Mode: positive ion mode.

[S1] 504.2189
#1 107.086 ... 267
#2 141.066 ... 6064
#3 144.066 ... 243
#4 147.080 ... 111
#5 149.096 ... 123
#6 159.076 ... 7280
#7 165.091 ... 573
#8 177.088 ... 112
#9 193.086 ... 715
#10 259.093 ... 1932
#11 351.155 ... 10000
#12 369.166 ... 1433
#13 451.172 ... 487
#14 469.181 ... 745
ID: Fragments with one fitting formula: 159.076 C6H11N2O3+, 141.066 C6H9N2O2+. Candidate ion formulas, none certain: C21H34N3O11+ 0.27. Elutes at 6.4 min.

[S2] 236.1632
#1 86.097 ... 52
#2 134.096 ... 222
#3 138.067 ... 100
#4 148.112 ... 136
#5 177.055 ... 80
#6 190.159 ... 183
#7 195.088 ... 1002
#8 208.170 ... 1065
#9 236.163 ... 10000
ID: Mass differences fit CO to 208.170. Fragments with one fitting formula: 134.096 C9H12N+. Elutes at 7.3 min.

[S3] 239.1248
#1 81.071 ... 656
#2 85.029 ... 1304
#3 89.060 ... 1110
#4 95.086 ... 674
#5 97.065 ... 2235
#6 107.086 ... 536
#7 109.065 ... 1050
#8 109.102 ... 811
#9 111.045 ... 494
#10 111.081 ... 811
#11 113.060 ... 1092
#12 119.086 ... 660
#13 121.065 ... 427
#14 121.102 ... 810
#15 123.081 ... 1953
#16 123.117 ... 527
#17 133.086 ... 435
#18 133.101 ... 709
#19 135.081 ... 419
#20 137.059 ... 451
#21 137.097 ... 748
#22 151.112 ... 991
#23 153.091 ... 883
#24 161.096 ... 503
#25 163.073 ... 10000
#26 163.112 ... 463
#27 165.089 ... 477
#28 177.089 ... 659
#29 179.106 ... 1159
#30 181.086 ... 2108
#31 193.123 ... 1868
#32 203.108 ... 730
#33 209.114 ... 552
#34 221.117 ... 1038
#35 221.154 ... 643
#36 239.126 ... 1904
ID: Ion formula probably C11H20NaO4+. The call may need more than this one scan. Elutes at 5.8 min.
Peak assignments: m/z 239.126 C11H20NaO4+ precursor; m/z 179.106 C11H15O2+ (loss of H5NaO2); m/z 177.089 C9H14NaO2+ (loss of C2H6O2); m/z 165.089 C8H14NaO2+ (loss of C3H6O2); m/z 163.112 C11H15O+ (loss of H5NaO3); m/z 163.073 C8H12NaO2+ (loss of C3H8O2); m/z 161.096 C11H13O+ (loss of H7NaO3); m/z 153.091 C9H13O2+ (loss of C2H7NaO2); m/z 151.112 C10H15O+ (loss of CH5NaO3); m/z 137.097 C9H13O+; m/z 137.059 C8H9O2+; m/z 135.081 C9H11O+; m/z 133.101 C10H13+; m/z 133.086 C6H13O3+; m/z 123.117 C9H15+; m/z 123.081 C8H11O+; m/z 121.102 C9H13+; m/z 121.065 C8H9O+; m/z 119.086 C9H11+; m/z 113.060 C6H9O2+; m/z 111.081 C7H11O+; m/z 111.045 C6H7O2+; m/z 109.102 C8H13+; m/z 109.065 C7H9O+; m/z 107.086 C8H11+; m/z 97.065 C6H9O+; m/z 95.086 C7H11+; m/z 89.060 C4H9O2+; m/z 85.029 C4H5O2+; m/z 81.071 C6H9+

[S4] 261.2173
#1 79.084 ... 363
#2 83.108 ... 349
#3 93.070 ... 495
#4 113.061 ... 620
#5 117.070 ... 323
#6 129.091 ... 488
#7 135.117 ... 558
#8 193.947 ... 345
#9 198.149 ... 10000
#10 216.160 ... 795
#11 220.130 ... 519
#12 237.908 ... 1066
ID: Ion formula probably C13H29N2O3+. Elutes at 5.9 min.
Peak assignments: m/z 216.160 C11H22NO3+ (loss of C2H7N); m/z 198.149 C11H20NO2+ (loss of C2H9NO); m/z 135.117 C10H15+; m/z 129.091 C7H13O2+; m/z 113.061 C6H9O2+; m/z 93.070 C7H9+

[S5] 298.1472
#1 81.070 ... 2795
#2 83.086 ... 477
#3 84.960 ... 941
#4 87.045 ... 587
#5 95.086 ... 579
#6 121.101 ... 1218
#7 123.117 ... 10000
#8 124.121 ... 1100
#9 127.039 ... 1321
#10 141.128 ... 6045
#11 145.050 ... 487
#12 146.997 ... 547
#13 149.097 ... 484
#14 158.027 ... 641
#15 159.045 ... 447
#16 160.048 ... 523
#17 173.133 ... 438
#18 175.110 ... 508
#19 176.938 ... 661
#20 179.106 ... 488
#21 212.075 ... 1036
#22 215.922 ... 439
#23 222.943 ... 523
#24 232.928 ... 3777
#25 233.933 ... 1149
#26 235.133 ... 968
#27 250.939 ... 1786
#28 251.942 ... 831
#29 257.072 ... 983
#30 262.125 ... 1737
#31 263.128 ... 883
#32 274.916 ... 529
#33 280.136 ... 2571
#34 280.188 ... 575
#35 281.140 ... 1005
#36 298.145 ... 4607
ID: Ion formula probably C15H24NO3S+. Elutes at 6.1 min.
Peak assignments: m/z 298.145 C15H24NO3S+ precursor; m/z 280.136 C15H22NO2S+ (loss of H2O); m/z 235.133 C14H19O3+ (loss of CH5NS); m/z 179.106 C11H15O2+; m/z 173.133 C13H17+; m/z 159.045 C10H7O2+; m/z 158.027 C6H8NO2S+; m/z 149.097 C10H13O+; m/z 141.128 C9H17O+; m/z 127.039 C6H7O3+; m/z 123.117 C9H15+; m/z 121.101 C9H13+; m/z 95.086 C7H11+; m/z 87.045 C4H7O2+; m/z 83.086 C6H11+; m/z 81.070 C6H9+

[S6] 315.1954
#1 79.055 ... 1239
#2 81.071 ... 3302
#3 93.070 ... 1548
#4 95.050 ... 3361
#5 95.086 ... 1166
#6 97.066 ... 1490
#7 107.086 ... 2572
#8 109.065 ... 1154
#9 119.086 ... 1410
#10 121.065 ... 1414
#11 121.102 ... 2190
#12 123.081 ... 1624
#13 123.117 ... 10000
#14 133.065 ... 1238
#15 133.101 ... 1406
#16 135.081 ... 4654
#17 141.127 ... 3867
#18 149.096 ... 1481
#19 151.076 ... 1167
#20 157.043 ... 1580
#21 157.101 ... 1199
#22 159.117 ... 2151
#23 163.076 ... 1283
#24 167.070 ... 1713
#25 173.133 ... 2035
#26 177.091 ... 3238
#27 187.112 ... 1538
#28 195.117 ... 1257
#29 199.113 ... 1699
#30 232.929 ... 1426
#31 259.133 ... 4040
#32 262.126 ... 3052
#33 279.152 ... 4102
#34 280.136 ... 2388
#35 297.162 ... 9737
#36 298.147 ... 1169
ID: C20H27O3+; most likely C20H26O3 as [M+H]+. No structure assigned. Elutes at 6.2 min.
Chance of each structure for C20H26O3 [M+H]+: 0.12 4-Oxoretinoic acid, CC(C=CC1=C(C)C(=O)CCC1(C)C)=CC=CC(C)=CC(=O)O; 0.88 none of these
Peak assignments: m/z 259.133 C16H19O3+ (loss of C4H8); m/z 199.113 C14H15O+; m/z 195.117 C15H15+; m/z 187.112 C13H15O+; m/z 177.091 C11H13O2+; m/z 173.133 C13H17+; m/z 167.070 C9H11O3+; m/z 163.076 C10H11O2+; m/z 159.117 C12H15+; m/z 157.101 C12H13+; m/z 151.076 C9H11O2+; m/z 149.096 C10H13O+; m/z 141.127 C9H17O+; m/z 135.081 C9H11O+; m/z 133.101 C10H13+; m/z 133.065 C9H9O+; m/z 123.117 C9H15+; m/z 123.081 C8H11O+; m/z 121.102 C9H13+; m/z 121.065 C8H9O+; m/z 119.086 C9H11+; m/z 109.065 C7H9O+; m/z 107.086 C8H11+; m/z 97.066 C6H9O+; m/z 95.086 C7H11+; m/z 95.050 C6H7O+; m/z 93.070 C7H9+; m/z 81.071 C6H9+; m/z 79.055 C6H7+

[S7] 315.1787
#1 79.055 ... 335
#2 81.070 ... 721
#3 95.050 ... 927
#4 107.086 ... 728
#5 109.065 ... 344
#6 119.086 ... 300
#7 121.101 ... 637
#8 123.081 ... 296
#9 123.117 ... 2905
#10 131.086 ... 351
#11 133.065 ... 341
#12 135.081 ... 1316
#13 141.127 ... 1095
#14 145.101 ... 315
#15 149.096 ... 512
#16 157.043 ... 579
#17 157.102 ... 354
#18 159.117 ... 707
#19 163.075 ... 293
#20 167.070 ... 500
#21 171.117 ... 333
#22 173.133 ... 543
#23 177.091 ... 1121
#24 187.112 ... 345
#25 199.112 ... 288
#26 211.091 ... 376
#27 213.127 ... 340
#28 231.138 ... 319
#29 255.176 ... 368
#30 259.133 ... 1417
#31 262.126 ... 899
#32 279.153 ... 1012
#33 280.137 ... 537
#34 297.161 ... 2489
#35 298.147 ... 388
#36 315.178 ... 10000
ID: Fragments with one fitting formula: 173.133 C13H17+, 171.117 C13H15+, 159.117 C12H15+, 157.102 C12H13+, 149.096 C10H13O+, 145.101 C11H13+, 141.127 C9H17O+, 135.081 C9H11O+, 131.086 C10H11+, 123.117 C9H15+, 123.081 C8H11O+, 121.101 C9H13+, 119.086 C9H11+, 109.065 C7H9O+, 107.086 C8H11+, 95.050 C6H7O+, 81.070 C6H9+. Elutes at 6.2 min.

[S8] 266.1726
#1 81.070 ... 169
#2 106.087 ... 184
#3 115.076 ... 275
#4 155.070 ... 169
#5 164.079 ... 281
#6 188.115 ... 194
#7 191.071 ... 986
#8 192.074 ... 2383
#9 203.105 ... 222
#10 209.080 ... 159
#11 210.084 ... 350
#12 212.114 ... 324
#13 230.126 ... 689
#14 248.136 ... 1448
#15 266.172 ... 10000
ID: Fragments with one fitting formula: 115.076 C6H11O2+, 106.087 C4H12NO2+, 81.070 C6H9+. Elutes at 6.3 min.

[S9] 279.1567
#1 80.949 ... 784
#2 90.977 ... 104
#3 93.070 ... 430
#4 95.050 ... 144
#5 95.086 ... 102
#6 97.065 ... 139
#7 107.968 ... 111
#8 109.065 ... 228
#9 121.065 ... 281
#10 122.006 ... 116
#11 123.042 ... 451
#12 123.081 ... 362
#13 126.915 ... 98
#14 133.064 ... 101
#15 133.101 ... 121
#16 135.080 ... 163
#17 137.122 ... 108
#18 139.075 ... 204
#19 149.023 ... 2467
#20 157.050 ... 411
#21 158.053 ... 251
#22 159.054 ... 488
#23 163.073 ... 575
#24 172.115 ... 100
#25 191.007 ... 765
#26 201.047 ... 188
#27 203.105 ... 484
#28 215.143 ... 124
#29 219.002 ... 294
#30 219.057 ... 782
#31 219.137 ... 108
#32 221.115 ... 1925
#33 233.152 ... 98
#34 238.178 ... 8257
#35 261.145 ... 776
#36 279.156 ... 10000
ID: Fragments with one fitting formula: 93.070 C7H9+. Elutes at 6.8 min.

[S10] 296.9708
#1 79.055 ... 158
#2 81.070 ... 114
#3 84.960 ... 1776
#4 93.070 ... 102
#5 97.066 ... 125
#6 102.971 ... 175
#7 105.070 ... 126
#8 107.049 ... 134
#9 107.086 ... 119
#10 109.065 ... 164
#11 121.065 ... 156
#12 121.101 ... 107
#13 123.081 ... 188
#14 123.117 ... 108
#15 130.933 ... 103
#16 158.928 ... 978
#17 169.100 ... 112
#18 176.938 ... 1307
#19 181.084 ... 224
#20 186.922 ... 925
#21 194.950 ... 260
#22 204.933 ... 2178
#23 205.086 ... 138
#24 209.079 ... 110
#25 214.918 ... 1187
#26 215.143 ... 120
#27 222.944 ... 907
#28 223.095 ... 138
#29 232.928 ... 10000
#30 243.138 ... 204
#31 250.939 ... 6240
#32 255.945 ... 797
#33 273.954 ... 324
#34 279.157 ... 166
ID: Likely inorganic or metal-containing ion. Elutes at 6.5 min.

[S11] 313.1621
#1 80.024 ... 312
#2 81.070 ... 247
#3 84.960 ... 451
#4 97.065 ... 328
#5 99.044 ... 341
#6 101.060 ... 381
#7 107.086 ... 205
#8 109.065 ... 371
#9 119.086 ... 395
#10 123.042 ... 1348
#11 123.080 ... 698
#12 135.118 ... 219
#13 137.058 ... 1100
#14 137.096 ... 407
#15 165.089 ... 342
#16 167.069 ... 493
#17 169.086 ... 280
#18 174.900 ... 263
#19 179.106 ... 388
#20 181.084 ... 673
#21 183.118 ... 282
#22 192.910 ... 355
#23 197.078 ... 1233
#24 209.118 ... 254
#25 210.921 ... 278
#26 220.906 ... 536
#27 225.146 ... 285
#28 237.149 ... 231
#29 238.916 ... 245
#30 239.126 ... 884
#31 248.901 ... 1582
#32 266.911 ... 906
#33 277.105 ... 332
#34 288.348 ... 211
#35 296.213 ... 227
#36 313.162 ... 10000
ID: Ion formula probably C14H26NaO6+. Elutes at 6.6 min.
Peak assignments: m/z 313.162 C14H26NaO6+ precursor; m/z 239.126 C11H20NaO4+ (loss of C3H6O2); m/z 237.149 C14H21O3+ (loss of H5NaO3); m/z 225.146 C11H22NaO3+ (loss of C3H4O3); m/z 209.118 C12H17O3+; m/z 197.078 C8H14NaO4+; m/z 181.084 C8H14NaO3+; m/z 179.106 C11H15O2+; m/z 169.086 C9H13O3+; m/z 167.069 C7H12NaO3+; m/z 165.089 C8H14NaO2+; m/z 137.096 C9H13O+; m/z 137.058 C6H10NaO2+; m/z 135.118 C10H15+; m/z 123.080 C8H11O+; m/z 123.042 C5H8NaO2+; m/z 119.086 C9H11+; m/z 109.065 C7H9O+; m/z 107.086 C8H11+; m/z 101.060 C5H9O2+; m/z 99.044 C5H7O2+; m/z 97.065 C6H9O+; m/z 81.070 C6H9+

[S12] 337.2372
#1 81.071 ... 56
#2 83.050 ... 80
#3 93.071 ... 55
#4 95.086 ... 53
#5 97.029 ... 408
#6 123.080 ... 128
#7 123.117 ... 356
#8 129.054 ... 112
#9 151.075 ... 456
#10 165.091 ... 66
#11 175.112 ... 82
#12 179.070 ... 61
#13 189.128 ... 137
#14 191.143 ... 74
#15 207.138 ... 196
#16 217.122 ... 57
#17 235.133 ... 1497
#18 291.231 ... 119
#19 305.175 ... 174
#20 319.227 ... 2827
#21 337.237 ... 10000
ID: Ion formula probably C20H33O4+. The call may need more than this one scan. Elutes at 7.5 min.
Peak assignments: m/z 337.237 C20H33O4+ precursor; m/z 319.227 C20H31O3+ (loss of H2O); m/z 235.133 C14H19O3+; m/z 207.138 C13H19O2+; m/z 189.128 C13H17O+; m/z 151.075 C9H11O2+; m/z 123.117 C9H15+; m/z 123.080 C8H11O+; m/z 97.029 C5H5O2+

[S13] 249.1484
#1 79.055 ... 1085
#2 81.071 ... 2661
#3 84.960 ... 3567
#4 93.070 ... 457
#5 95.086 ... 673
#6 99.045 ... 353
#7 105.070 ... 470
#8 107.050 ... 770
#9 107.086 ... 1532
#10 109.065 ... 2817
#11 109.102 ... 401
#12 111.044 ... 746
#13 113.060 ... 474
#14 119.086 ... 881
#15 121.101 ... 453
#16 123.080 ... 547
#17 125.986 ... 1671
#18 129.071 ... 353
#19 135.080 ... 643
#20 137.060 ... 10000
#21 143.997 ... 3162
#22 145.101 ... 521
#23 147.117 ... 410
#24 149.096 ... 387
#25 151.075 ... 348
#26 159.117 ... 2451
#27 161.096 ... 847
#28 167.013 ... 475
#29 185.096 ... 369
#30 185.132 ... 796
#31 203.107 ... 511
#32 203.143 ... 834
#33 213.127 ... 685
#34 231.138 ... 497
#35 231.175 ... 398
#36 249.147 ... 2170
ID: C15H21O3+; most likely C15H20O3 as [M+H]+. No structure assigned. Elutes at 7.4 min.
Peak assignments: m/z 249.147 C15H21O3+ precursor; m/z 231.138 C15H19O2+ (loss of H2O); m/z 213.127 C15H17O+ (loss of 2 H2O); m/z 203.143 C14H19O+ (loss of CH2O2); m/z 203.107 C13H15O2+ (loss of C2H6O); m/z 185.132 C14H17+ (loss of CH2O2 + H2O); m/z 161.096 C11H13O+ (loss of C4H8O2); m/z 159.117 C12H15+ (loss of C3H6O3); m/z 147.117 C11H15+; m/z 145.101 C11H13+; m/z 137.060 C8H9O2+; m/z 135.080 C9H11O+; m/z 123.080 C8H11O+; m/z 121.101 C9H13+; m/z 119.086 C9H11+; m/z 113.060 C6H9O2+; m/z 111.044 C6H7O2+; m/z 109.102 C8H13+; m/z 109.065 C7H9O+; m/z 107.086 C8H11+; m/z 107.050 C7H7O+; m/z 105.070 C8H9+; m/z 95.086 C7H11+; m/z 93.070 C7H9+; m/z 81.071 C6H9+; m/z 79.055 C6H7+

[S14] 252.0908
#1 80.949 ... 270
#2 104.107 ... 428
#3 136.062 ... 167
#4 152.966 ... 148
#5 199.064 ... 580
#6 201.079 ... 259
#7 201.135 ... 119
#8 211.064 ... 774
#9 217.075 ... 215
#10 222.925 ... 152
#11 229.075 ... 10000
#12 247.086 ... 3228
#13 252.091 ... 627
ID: Likely metal adduct ion. Elutes at 5.8 min.

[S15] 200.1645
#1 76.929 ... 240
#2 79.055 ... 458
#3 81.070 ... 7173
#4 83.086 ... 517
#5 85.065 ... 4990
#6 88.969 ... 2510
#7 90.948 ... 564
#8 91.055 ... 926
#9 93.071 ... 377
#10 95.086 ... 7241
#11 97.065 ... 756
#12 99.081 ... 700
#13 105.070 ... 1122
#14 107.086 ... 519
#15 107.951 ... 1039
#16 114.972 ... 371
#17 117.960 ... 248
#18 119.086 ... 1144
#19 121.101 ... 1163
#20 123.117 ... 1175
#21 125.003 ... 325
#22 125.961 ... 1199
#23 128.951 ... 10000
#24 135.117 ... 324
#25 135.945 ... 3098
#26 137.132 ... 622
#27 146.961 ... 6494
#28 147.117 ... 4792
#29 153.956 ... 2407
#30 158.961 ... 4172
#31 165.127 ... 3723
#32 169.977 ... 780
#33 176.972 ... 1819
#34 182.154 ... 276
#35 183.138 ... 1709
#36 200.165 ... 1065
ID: The ion is C11H22NO2+. Elutes at 6.4 min.
Peak assignments: m/z 200.165 C11H22NO2+ precursor; m/z 183.138 C11H19O2+ (loss of NH3); m/z 165.127 C11H17O+ (loss of H2O + NH3); m/z 147.117 C11H15+ (loss of 2 H2O + NH3); m/z 137.132 C10H17+ (loss of CH5NO2); m/z 123.117 C9H15+ (loss of C2H7NO2); m/z 121.101 C9H13+ (loss of C2H9NO2); m/z 119.086 C9H11+ (loss of C2H11NO2); m/z 107.086 C8H11+ (loss of C3H11NO2); m/z 105.070 C8H9+ (loss of C3H13NO2); m/z 99.081 C6H11O+; m/z 97.065 C6H9O+; m/z 95.086 C7H11+; m/z 91.055 C7H7+; m/z 85.065 C5H9O+; m/z 83.086 C6H11+; m/z 81.070 C6H9+; m/z 79.055 C6H7+

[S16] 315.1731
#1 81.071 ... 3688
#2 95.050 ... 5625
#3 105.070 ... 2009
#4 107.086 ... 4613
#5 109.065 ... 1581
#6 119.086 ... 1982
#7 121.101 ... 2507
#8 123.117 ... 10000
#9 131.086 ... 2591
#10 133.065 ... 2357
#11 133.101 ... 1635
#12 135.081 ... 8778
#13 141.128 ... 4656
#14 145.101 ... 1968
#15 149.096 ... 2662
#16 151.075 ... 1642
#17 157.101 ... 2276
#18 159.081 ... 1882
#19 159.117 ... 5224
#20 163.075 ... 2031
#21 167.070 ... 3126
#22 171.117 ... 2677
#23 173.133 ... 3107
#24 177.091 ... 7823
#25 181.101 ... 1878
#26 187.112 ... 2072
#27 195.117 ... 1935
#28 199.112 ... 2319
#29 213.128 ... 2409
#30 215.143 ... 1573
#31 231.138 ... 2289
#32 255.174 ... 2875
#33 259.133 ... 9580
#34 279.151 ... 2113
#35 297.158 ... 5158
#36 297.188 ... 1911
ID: Fragments with one fitting formula: 173.133 C13H17+, 171.117 C13H15+, 159.117 C12H15+, 157.101 C12H13+, 149.096 C10H13O+, 145.101 C11H13+, 141.128 C9H17O+, 135.081 C9H11O+, 133.101 C10H13+, 131.086 C10H11+, 123.117 C9H15+, 121.101 C9H13+, 119.086 C9H11+, 109.065 C7H9O+, 107.086 C8H11+, 105.070 C8H9+, 95.050 C6H7O+, 81.071 C6H9+. Elutes at 6.1 min.

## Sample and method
Organism or sample type: Pseudo-nitzschia pungens
Instrument: Q Exactive
Study design: Non-targeted metabolomics of cell extracts from several Pseudo-nitzschia diatom species, compared with standards of domoic acid related compounds. The design compares species, with one extract per species.
Extract: 20% methanol
Method: Q Exactive, positive mode, top5 DDA
Material: cell extract
Dataset: Pseudonitzschia Cell Extracts 191228
Tags: Pseudo-Nitzschia, Metabolomics, GNPS
Accession: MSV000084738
